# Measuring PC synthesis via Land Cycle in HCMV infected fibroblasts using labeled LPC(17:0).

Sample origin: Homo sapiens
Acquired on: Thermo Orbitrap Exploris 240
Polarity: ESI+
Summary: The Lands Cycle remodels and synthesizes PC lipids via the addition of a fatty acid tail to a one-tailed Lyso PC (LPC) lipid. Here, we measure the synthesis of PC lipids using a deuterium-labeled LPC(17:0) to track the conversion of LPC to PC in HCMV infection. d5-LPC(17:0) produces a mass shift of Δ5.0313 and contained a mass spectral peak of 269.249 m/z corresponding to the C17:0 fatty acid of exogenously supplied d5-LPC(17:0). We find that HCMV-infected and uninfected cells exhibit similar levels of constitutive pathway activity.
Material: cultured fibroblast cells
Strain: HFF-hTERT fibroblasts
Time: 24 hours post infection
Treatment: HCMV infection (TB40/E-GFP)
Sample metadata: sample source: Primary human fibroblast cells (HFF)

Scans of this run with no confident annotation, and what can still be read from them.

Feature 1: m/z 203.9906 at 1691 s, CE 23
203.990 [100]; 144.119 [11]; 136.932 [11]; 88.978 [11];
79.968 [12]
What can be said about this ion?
Likely inorganic or metal-containing ion. Estimated probability 0.65.

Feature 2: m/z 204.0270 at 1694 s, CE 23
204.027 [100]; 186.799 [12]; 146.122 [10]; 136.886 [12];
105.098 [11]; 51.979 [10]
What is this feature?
Likely inorganic or metal-containing ion. Estimated probability 0.65. The spectrum may be mixed.

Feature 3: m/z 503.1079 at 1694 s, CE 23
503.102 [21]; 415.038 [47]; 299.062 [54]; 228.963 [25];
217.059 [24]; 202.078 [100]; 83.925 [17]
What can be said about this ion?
Likely siloxane background ion. Estimated probability 0.95.
